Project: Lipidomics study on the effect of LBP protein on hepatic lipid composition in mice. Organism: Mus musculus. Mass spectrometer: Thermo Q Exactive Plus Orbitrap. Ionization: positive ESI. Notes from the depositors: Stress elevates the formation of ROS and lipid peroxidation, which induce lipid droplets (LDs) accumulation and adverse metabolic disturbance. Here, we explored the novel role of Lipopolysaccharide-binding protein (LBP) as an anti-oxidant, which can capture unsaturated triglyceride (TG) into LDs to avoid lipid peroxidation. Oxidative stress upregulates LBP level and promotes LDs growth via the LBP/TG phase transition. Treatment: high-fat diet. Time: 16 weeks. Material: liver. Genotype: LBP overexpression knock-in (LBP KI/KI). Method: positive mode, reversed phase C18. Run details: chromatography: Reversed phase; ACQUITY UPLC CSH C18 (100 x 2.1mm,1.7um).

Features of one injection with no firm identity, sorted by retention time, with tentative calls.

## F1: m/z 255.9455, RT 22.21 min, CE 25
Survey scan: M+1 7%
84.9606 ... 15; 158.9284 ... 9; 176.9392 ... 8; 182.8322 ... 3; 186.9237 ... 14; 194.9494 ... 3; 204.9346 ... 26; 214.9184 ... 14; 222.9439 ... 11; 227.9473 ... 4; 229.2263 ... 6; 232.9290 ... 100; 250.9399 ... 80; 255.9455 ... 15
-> Reads as inorganic or metal-containing ion. Estimated probability 0.80.

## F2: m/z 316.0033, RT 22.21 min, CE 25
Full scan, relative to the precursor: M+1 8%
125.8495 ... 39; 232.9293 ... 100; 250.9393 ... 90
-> Reads as inorganic or metal-containing ion. This scan alone may not settle the call. Estimated probability 0.78.

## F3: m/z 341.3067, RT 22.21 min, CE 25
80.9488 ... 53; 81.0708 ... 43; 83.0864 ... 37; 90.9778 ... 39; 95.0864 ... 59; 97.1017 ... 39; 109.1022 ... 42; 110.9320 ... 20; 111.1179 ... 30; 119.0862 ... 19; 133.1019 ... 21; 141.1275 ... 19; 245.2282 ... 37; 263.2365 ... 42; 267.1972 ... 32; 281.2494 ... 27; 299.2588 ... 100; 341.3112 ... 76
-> Small ions: 133.1019 C10H13+, 119.0862 C9H11+, 111.1179 C8H15+, 109.1022 C8H13+, 97.1017 C7H13+, 95.0864 C7H11+, 83.0864 C6H11+, 81.0708 C6H9+. Formula: undetermined. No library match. The spectrum may be mixed.

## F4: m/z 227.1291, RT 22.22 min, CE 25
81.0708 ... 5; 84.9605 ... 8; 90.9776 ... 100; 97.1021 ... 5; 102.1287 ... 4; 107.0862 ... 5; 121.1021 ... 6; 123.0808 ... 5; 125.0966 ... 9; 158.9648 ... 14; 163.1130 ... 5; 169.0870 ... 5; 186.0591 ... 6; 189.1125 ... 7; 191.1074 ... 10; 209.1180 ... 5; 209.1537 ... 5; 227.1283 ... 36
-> Tentative composition C12H19O4+. Some main peaks are unassigned, so the spectrum may be mixed. The spectrum may be mixed.

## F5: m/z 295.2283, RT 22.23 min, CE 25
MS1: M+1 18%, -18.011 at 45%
81.0707 ... 11 [C6H9+]; 95.0863 ... 11 [C7H11+]; 119.0863 ... 8 [C9H11+ loss of C9H20O3]; 121.1018 ... 9 [C9H13+ loss of C9H18O3]; 133.1016 ... 12 [C10H13+ loss of C8H18O3]; 137.0606 ... 8 [C8H9O2+ loss of C10H22O]; 141.1279 ... 8 [C9H17O+ loss of C9H14O2]; 147.1173 ... 8 [C11H15+ loss of C7H16O3]; 164.9214 ... 65; 165.0919 ... 8 [C10H13O2+ loss of C8H18O]; 179.1444 ... 12 [C12H19O+ loss of C6H12O2]; 226.8911 ... 9; 231.2128 ... 12 [C17H27+ loss of CH2O2 + H2O]; 244.9019 ... 11; 249.2234 ... 21 [C17H29O+ loss of CH2O2]; 259.2058 ... 12; 277.2173 ... 100 [C18H29O2+ loss of H2O]; 295.2277 ... 81 [C18H31O3+ precursor]
-> Likely formula C18H30O3 ([M+H]+, ion C18H31O3+). Estimated probability 0.84.
Ranked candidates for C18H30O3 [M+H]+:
- 13-(3-oxocyclopenten-1-yl)tridecanoic acid, O=C(O)CCCCCCCCCCCCC1=CC(=O)CC1: 8%
- CCCCCC1=C(CCCCCCCC(=O)O)CCC1=O (in silico): 4%
- 8-((1R,5S)-2-oxo-5-pentylcyclopent-3-en-1-yl)octanoic acid, CCCCCC1C=CC(=O)C1CCCCCCCC(=O)O: 4%
- other: 84%

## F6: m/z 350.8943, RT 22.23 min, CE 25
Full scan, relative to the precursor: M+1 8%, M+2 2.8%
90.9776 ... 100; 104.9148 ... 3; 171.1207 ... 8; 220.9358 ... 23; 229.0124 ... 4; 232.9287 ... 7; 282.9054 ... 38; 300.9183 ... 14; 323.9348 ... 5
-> Reads as inorganic or metal-containing ion. Estimated probability 0.80.

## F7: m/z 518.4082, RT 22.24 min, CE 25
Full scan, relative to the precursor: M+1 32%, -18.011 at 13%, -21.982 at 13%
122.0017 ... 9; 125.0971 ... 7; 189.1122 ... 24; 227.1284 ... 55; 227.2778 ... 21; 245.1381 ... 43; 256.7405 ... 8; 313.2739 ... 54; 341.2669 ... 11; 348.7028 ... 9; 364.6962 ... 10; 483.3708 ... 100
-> Tentative composition C28H56NO7+. The call may need more than this one scan.

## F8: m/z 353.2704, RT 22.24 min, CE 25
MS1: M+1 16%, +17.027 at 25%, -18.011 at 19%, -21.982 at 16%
75.9743 ... 18; 81.0709 ... 45 [C6H9+]; 83.0868 ... 22 [C6H11+]; 90.9777 ... 46; 95.0866 ... 47 [C7H11+]; 109.1023 ... 27 [C8H13+]; 135.1178 ... 26 [C10H15+]; 144.8888 ... 19; 155.1447 ... 21 [C10H19O+ loss of C11H18O3]; 225.9662 ... 19; 279.2331 ... 43 [C18H31O2+ loss of C3H6O2]; 296.8191 ... 21; 306.9077 ... 40; 353.2731 ... 100 [C21H37O4+ precursor]
-> A weak lead: MG 18:3, C21H36O4, [M+H]+. This scan alone may not settle the call. Estimated probability 0.67.

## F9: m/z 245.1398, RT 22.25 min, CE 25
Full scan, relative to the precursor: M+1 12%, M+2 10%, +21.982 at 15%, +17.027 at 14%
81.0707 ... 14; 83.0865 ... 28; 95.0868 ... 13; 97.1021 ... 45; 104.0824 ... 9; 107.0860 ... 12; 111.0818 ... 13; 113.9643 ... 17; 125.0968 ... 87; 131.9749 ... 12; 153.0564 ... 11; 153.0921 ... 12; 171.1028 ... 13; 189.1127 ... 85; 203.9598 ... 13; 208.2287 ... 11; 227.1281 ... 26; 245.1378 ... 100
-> Precursor loses C6H10O5 to 83.0865. Small ions: 171.1028 C9H15O3+, 125.0968 C8H13O+, 111.0818 C7H11O+, 107.0860 C8H11+, 104.0824 C3H10N3O+, 97.1021 C7H13+, 95.0868 C7H11+, 83.0865 C6H11+, 81.0707 C6H9+. Formula: undetermined. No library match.

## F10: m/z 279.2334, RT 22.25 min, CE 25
80.9488 ... 49; 81.0707 ... 31 [C6H9+ loss of C12H22O2]; 93.0706 ... 10 [C7H9+ loss of C11H22O2]; 95.0865 ... 34 [C7H11+ loss of C11H20O2]; 107.0866 ... 19 [C8H11+ loss of C10H20O2]; 109.1021 ... 28 [C8H13+ loss of C10H18O2]; 121.1019 ... 24 [C9H13+ loss of C9H18O2]; 123.1174 ... 15 [C9H15+ loss of C9H16O2]; 135.1176 ... 15 [C10H15+ loss of C8H16O2]; 141.1282 ... 12 [C9H17O+ loss of C9H14O]; 149.0239 ... 67; 149.0965 ... 10 [C10H13O+ loss of C8H18O]; 159.1174 ... 9; 164.9208 ... 15; 233.2276 ... 10 [C17H29+ loss of CH2O2]; 243.2119 ... 16 [C18H27+ loss of 2 H2O]; 261.2218 ... 27; 279.2325 ... 100 [C18H31O2+ precursor]
-> Composition C18H31O2+; not identified further. Class: Fatty Acyls. Estimated probability 1.00. The spectrum may be mixed.

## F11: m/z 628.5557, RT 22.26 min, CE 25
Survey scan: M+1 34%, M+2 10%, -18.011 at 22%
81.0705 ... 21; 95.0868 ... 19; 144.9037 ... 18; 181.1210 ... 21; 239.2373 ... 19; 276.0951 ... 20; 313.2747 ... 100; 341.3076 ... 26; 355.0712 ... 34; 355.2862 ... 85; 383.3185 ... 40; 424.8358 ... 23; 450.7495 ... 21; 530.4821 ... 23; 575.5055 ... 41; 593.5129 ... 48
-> Composition C37H74NO6+; not identified further.

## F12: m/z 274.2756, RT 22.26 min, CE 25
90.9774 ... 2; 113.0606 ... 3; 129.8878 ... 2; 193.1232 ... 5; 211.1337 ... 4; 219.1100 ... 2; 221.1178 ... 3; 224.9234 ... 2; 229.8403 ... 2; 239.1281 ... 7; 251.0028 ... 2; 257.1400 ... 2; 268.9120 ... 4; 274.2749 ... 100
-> Tentative composition C16H36NO2+. The spectrum may be mixed.

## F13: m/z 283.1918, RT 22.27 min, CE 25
81.0708 ... 49 [C6H9+]; 83.0866 ... 30 [C6H11+]; 89.0607 ... 68; 95.0867 ... 47 [C7H11+ loss of C9H16O4]; 109.1021 ... 43 [C8H13+ loss of C8H14O4]; 123.1176 ... 37 [C9H15+ loss of C7H12O4]; 125.0980 ... 25 [C8H13O+ loss of C8H14O3]; 133.0869 ... 31; 135.1172 ... 29 [C10H15+ loss of C6H12O4]; 137.0607 ... 23 [C8H9O2+ loss of C8H18O2]; 149.1340 ... 29 [C11H17+ loss of C5H10O4]; 232.9299 ... 58; 237.1864 ... 27 [C15H25O2+ loss of CH2O2]; 247.1709 ... 100 [C16H23O2+ loss of 2 H2O]; 250.9406 ... 28; 265.1807 ... 91; 265.2173 ... 72; 283.1930 ... 32 [C16H27O4+ precursor]
-> Likely formula C16H26O4 ([M+H]+, ion C16H27O4+). Estimated probability 0.75. The spectrum may be mixed.

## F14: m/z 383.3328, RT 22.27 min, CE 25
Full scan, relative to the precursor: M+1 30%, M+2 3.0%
81.0709 ... 3 [C6H9+]; 95.0863 ... 1 [C7H11+]; 157.1015 ... 1 [C12H13+]; 163.1492 ... 1 [C12H19+]; 247.2433 ... 1 [C18H31+ loss of C9H12O]; 365.3223 ... 1 [C27H41+ loss of H2O]; 383.3320 ... 100 [C27H43O+ precursor]
-> [M+H]+ of C27H42O; best candidate, uncertain: 3,5-cholestadien-7-one, CC(C)CCCC(C)C1CCC2C3C(=O)C=C4C=CCCC4(C)C3CCC12C. Class: Steroids and steroid derivatives. Estimated probability 0.51.
Ranked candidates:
- 3,5-cholestadien-7-one, CC(C)CCCC(C)C1CCC2C3C(=O)C=C4C=CCCC4(C)C3CCC12C as [M+H]+: 51%
- CC(C)CCCC(C)C1CCC2C3=CC=C4CC(=O)CCC4(C)C3CCC21C as [M+H]+: 13%
- 7-Oxocholesterol, CC(C)CCCC(C)C1CCC2C3C(=O)C=C4CC(O)CCC4(C)C3CCC12C as [M+H-H2O]+: 4%
- CC(C)CCCC(C)C1CCC2C3C(C=O)=C4C=CCCC4(C)C3CCC12C as [M+H]+: 4%
- other: 28%

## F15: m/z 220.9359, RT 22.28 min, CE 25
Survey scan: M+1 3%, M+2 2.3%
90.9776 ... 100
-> Reads as inorganic or metal-containing ion. Estimated probability 0.65.

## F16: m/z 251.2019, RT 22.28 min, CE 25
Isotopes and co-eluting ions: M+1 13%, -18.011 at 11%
81.0709 ... 21 [C6H9+ loss of C10H18O2]; 93.0707 ... 12 [C7H9+ loss of C9H18O2]; 95.0864 ... 22 [C7H11+ loss of C9H16O2]; 97.0654 ... 11 [C6H9O+ loss of C10H18O]; 107.0865 ... 15 [C8H11+ loss of C8H16O2]; 109.1019 ... 21 [C8H13+ loss of C8H14O2]; 113.0972 ... 12 [C7H13O+ loss of C9H14O]; 119.0864 ... 12 [C9H11+ loss of C7H16O2]; 121.1023 ... 26 [C9H13+ loss of C7H14O2]; 127.1123 ... 14 [C8H15O+ loss of C8H12O]; 133.1018 ... 15 [C10H13+ loss of C6H14O2]; 135.1177 ... 16 [C10H15+ loss of C6H12O2]; 147.1174 ... 13 [C11H15+ loss of C5H12O2]; 159.1172 ... 12; 191.1809 ... 12 [C14H23+ loss of C2H4O2]; 215.1795 ... 38; 233.1911 ... 31 [C16H25O+ loss of H2O]; 251.2016 ... 100 [C16H27O2+ precursor]
-> Composition C16H27O2+; not identified further. Estimated probability 1.00.

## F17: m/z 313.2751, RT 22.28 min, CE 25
81.0708 ... 22 [C6H9+]; 83.0866 ... 19 [C6H11+]; 85.1022 ... 13 [C6H13+]; 90.9777 ... 11; 95.0864 ... 27 [C7H11+]; 97.1020 ... 17 [C7H13+]; 109.1021 ... 17 [C8H13+]; 123.1177 ... 12 [C9H15+ loss of C10H22O3]; 141.1279 ... 9 [C9H17O+ loss of C10H20O2]; 217.1958 ... 9; 231.2109 ... 9; 235.2067 ... 10 [C16H27O+ loss of C3H10O2]; 248.9013 ... 19; 266.9124 ... 16; 271.2276 ... 36; 277.2165 ... 21; 295.2288 ... 25; 313.2749 ... 100 [C19H37O3+ precursor]
-> Composition C19H37O3+; not identified further. May be an in-source fragment. Estimated probability 0.99. The spectrum may be mixed.

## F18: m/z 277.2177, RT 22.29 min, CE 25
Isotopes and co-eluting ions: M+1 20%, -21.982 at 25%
81.0706 ... 6 [C6H9+ loss of C12H20O2]; 95.0864 ... 8 [C7H11+ loss of C11H18O2]; 107.0866 ... 7 [C8H11+ loss of C10H18O2]; 109.1019 ... 7 [C8H13+ loss of C10H16O2]; 119.0865 ... 13 [C9H11+ loss of C9H18O2]; 121.1023 ... 8 [C9H13+ loss of C9H16O2]; 133.1021 ... 15 [C10H13+ loss of C8H16O2]; 135.1175 ... 7 [C10H15+ loss of C8H14O2]; 147.1172 ... 8 [C11H15+ loss of C7H14O2]; 149.1337 ... 8 [C11H17+ loss of C7H12O2]; 165.0922 ... 11 [C10H13O2+ loss of C8H16]; 179.1073 ... 7 [C11H15O2+ loss of C7H14]; 179.1440 ... 6 [C12H19O+ loss of C6H10O]; 231.2115 ... 24; 241.1977 ... 7 [C18H25+ loss of 2 H2O]; 249.2227 ... 10 [C17H29O+ loss of CO]; 259.2064 ... 15; 277.2172 ... 100 [C18H29O2+ precursor]
-> Composition C18H29O2+; not identified further. Estimated probability 1.00.

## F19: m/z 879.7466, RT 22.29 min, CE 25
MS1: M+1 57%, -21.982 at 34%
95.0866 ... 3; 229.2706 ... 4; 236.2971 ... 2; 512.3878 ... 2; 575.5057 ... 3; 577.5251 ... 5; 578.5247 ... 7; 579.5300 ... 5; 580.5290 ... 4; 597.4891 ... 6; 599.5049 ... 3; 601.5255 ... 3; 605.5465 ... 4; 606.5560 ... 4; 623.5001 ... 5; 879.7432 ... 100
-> Composition C55H100NaO6+; not identified further. This scan alone may not settle the call.

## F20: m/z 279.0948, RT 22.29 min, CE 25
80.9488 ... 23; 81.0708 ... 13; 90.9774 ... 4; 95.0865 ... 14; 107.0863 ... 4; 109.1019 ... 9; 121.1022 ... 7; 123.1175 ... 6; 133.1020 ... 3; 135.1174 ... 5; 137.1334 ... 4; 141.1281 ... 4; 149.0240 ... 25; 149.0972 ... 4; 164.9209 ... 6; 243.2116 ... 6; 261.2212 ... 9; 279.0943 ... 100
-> Small ions: 95.0865 C7H11+, 81.0708 C6H9+. Formula: undetermined. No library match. The spectrum may be mixed.

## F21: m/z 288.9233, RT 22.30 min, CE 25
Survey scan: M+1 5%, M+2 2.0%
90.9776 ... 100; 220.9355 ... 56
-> Reads as inorganic or metal-containing ion. Estimated probability 0.65.

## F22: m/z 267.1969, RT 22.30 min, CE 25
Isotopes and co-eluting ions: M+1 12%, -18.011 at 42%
81.0705 ... 18 [C6H9+ loss of C10H18O3]; 95.0864 ... 26 [C7H11+ loss of C9H16O3]; 109.1015 ... 15 [C8H13+ loss of C8H14O3]; 113.0966 ... 11 [C7H13O+ loss of C9H14O2]; 121.1014 ... 12 [C9H13+ loss of C7H14O3]; 123.0807 ... 13 [C8H11O+ loss of C8H16O2]; 133.1017 ... 14 [C10H13+ loss of C6H14O3]; 135.1172 ... 12 [C10H15+ loss of C6H12O3]; 137.0962 ... 10; 147.1167 ... 9; 165.1284 ... 9 [C11H17O+ loss of C5H10O2]; 203.1808 ... 13 [C15H23+ loss of CH2O2 + H2O]; 220.9070 ... 23; 221.1904 ... 16; 231.1751 ... 14; 239.2007 ... 18; 249.1858 ... 75; 267.1964 ... 100 [C16H27O3+ precursor]
-> Composition C16H27O3+; not identified further. Estimated probability 1.00.

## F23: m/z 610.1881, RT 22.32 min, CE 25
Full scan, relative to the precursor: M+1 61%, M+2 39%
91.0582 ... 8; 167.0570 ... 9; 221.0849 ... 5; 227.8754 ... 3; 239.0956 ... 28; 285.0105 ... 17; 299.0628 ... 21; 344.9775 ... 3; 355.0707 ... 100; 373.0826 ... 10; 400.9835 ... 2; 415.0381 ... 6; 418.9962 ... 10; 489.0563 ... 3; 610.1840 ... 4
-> Reads as siloxane background ion. Estimated probability 0.95.

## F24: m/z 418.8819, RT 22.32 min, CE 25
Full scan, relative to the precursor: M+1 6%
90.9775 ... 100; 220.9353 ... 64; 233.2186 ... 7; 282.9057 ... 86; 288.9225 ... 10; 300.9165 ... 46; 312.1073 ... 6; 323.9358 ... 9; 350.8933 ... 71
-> Reads as inorganic or metal-containing ion. Estimated probability 0.80.

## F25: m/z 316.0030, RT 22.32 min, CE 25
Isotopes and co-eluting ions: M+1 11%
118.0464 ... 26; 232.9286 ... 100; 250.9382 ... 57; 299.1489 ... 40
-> Reads as inorganic or metal-containing ion. Estimated probability 0.80.
